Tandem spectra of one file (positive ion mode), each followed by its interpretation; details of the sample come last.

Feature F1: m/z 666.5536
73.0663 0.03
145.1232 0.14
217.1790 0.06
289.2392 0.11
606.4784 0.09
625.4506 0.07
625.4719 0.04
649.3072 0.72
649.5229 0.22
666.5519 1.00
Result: Losses from the precursor: NH3 to 649.5229. Fragments with one fitting formula: 145.1232 C8H17O2+. Eluted at 149 s.

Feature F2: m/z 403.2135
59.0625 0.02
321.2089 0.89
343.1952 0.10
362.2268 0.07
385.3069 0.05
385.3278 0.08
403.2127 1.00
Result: Candidate ion formulas, none certain: C24H27N4O2+ 0.10. Eluted at 151 s.

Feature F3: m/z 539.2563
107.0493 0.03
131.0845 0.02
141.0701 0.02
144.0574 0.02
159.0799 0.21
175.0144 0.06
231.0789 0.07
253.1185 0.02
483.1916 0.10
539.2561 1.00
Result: Losses from the precursor: C4H8 to 483.1916. Fragments with one fitting formula: 141.0701 C11H9+. Eluted at 174 s.

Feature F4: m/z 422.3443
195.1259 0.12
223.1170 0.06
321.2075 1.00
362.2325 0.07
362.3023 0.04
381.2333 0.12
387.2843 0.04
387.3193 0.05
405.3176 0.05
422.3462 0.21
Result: Candidate ion formulas, none certain: C29H44NO+ 0.18. Eluted at 145 s.

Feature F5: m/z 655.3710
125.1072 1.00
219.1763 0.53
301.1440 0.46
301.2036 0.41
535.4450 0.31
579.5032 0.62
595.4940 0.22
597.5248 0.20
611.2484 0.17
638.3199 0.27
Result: Fragments with one fitting formula: 125.1072 C7H13N2+. Eluted at 132 s.

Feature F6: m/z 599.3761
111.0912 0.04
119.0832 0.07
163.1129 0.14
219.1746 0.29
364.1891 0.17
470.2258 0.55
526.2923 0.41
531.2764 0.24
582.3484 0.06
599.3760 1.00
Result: Losses from the precursor: NH3 to 582.3484. Fragments with one fitting formula: 111.0912 C6H11N2+. Eluted at 121 s.

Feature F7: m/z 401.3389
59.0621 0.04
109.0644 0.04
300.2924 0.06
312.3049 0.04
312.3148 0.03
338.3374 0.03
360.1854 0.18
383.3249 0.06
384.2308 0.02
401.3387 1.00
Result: Best ion formula, uncertain: C27H45O2+. This spectrum alone may not be enough to confirm it. Eluted at 143 s.

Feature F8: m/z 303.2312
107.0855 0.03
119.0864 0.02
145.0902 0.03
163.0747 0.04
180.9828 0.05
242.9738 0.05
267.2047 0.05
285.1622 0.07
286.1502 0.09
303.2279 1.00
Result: Fragments with one fitting formula: 119.0864 C9H11+, 107.0855 C8H11+. Eluted at 181 s.

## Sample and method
Study design: Lipidomics of HuH-7_Lok liver cells with stable overexpression of NAFLD-associated genes (TM6SF2 wild type and E167K variant) or antisense knockdown, grown in delipidated serum medium and loaded with oleic acid. The design compares variant and wild-type overexpression with vector controls, and knockdown with scrambled controls.
Method: positive mode QTOF
Run type: pooled QC
Title: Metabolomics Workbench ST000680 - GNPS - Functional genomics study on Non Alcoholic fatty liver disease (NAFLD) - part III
